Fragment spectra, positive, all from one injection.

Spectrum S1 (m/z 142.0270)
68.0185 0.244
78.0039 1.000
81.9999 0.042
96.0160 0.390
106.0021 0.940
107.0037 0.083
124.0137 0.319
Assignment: Ion formula probably C2H9NO4P+. Some main peaks are unassigned, so the spectrum may be mixed. Eluted at 0.6 min.

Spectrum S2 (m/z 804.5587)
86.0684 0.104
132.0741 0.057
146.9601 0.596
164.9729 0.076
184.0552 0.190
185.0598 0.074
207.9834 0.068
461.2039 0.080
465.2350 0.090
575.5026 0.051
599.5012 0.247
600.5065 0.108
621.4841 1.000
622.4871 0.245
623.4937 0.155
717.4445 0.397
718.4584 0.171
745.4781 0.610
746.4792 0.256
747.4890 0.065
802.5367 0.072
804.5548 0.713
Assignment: Tentatively the lipid PC 36:4 (C44H80NO8P, [M+Na]+). Confidence 0.66. Eluted at 5.9 min.
Assigned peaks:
m/z 804.5548 C44H80NNaO8P+ (precursor)
m/z 745.4781 C41H71NaO8P+ loss of C3H9N
m/z 718.4584 C39H68NaO8P+•
m/z 717.4445 C39H67NaO8P+ loss of C5H13N
m/z 461.2039 C23H35NaO6P+

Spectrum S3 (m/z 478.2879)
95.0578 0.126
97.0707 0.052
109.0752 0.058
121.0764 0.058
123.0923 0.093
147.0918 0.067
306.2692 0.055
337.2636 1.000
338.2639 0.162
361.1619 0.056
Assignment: Small ions: 147.0918 C9H11N2+, 123.0923 C7H11N2+, 121.0764 C7H9N2+, 109.0752 C6H9N2+. Eluted at 4.8 min.

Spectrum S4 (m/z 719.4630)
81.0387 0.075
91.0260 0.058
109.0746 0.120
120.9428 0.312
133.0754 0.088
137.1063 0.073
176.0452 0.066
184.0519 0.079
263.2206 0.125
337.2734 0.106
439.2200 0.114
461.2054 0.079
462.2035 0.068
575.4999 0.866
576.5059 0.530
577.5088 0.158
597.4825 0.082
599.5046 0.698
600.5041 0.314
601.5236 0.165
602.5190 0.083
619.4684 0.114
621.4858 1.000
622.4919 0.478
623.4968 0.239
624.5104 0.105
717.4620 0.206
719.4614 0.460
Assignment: Ion formula C39H69NaO8P+; adduct and structure open. This scan alone may not settle the call. Eluted at 6.3 min.

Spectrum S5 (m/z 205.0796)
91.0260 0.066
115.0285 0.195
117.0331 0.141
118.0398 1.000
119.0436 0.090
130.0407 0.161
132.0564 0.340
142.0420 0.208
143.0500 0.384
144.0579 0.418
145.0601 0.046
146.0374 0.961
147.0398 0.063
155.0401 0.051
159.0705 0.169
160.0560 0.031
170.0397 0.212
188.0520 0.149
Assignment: Mass differences fit NH3 to 188.0520. Eluted at 0.9 min.

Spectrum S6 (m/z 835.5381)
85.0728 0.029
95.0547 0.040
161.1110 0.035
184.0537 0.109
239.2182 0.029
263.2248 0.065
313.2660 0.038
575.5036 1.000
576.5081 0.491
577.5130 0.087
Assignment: Ion formula probably C43H80O13P+. This scan alone may not settle the call. Confidence 0.59. Eluted at 5.4 min.
Assigned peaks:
m/z 575.5036 C37H67O4+

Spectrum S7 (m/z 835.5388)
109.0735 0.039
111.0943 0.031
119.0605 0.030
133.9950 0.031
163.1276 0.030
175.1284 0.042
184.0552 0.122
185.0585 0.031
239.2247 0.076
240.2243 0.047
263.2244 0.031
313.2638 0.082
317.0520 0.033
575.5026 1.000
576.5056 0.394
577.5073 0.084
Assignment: Ion formula probably C43H80O13P+. This scan alone may not settle the call. Confidence 0.62. Eluted at 5.4 min.
Assigned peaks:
m/z 575.5026 C37H67O4+

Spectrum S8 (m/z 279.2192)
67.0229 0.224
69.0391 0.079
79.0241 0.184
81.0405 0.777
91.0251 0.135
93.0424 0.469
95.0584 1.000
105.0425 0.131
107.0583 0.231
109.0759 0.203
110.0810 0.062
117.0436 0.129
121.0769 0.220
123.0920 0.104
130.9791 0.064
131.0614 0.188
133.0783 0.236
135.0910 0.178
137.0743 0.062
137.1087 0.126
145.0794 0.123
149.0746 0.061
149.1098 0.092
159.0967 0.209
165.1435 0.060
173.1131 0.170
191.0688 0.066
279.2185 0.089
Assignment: Small ions: 135.0910 C8H11N2+, 123.0920 C7H11N2+, 109.0759 C6H9N2+. Eluted at 5.0 min.

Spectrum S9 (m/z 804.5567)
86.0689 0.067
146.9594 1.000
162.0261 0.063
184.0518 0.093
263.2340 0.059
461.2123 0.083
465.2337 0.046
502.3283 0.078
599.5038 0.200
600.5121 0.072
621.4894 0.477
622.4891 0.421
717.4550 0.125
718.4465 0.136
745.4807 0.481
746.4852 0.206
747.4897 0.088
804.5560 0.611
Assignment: Ion formula probably C44H80NNaO8P+. This scan alone may not settle the call. Confidence 0.71. Eluted at 5.8 min.
Assigned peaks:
m/z 804.5560 C44H80NNaO8P+ (precursor)
m/z 745.4807 C41H71NaO8P+ loss of C3H9N
m/z 621.4894 C41H65O4+
m/z 263.2340 C16H32NaO+

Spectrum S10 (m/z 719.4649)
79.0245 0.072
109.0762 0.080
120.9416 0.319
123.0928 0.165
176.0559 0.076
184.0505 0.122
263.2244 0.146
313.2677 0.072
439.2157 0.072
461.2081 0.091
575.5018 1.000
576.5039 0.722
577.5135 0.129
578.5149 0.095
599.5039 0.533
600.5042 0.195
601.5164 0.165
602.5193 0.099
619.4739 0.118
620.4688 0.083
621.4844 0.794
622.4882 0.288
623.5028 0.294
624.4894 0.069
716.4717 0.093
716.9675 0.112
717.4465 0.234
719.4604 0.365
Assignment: Ion formula C39H69NaO8P+; adduct and structure open. This scan alone may not settle the call. Eluted at 6.2 min.

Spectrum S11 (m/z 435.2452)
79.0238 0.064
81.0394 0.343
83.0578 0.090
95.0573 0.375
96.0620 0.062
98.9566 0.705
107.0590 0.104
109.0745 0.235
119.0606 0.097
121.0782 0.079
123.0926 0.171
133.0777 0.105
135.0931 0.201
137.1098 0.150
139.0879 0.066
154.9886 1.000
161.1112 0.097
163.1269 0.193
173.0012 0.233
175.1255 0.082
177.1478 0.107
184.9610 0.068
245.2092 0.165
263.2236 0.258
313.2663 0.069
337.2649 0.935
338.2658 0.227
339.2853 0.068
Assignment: Small ions: 119.0606 C7H7N2+. Eluted at 5.1 min.

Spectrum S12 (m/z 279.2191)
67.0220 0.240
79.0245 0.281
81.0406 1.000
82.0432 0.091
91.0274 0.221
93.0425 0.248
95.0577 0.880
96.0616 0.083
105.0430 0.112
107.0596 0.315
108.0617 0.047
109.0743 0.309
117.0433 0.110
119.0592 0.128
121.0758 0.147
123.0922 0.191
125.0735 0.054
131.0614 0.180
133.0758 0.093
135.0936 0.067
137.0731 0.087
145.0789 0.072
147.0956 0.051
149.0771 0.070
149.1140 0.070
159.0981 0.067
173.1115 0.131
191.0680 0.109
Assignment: Small ions: 133.0758 C8H9N2+, 123.0922 C7H11N2+, 121.0758 C7H9N2+, 107.0596 C6H7N2+. Eluted at 5.0 min.

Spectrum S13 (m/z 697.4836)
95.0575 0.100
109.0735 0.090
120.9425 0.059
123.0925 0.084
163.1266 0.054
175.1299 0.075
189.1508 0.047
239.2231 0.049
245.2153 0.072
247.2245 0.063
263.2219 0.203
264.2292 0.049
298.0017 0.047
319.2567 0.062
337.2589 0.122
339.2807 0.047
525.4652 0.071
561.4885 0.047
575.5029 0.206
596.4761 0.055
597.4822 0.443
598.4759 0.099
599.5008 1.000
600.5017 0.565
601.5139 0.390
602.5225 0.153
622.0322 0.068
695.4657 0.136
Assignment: C39H70O8P+; most likely C39H69O8P as [M+H]+. No structure assigned. Eluted at 6.1 min.

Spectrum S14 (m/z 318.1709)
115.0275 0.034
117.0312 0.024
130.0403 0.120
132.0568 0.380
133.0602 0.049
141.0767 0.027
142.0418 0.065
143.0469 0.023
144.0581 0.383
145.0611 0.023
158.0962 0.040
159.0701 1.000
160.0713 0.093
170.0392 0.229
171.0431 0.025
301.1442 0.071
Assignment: Ion formula probably C18H24NO4+. This scan alone may not settle the call. Some main peaks are unassigned, so the spectrum may be mixed. Eluted at 2.9 min.

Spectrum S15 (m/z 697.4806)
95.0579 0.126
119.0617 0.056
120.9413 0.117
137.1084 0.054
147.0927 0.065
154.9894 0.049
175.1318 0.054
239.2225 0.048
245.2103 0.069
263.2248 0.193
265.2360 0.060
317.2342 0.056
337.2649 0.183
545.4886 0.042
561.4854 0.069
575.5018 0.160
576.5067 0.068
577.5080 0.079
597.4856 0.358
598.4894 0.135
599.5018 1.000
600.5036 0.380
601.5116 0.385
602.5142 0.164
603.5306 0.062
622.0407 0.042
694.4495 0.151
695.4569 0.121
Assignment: C39H70O8P+; most likely C39H69O8P as [M+H]+. No structure assigned. Eluted at 6.2 min.

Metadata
Organism or sample type: Leucoagaricus atrodisca
Instrument: impact HD
Sample: material: mushroom fruiting body tissue; setting: wild collected, mushroom festival, rural; extract: methanol
Title: Mount Pisgah Mushrooms 2019 Samples
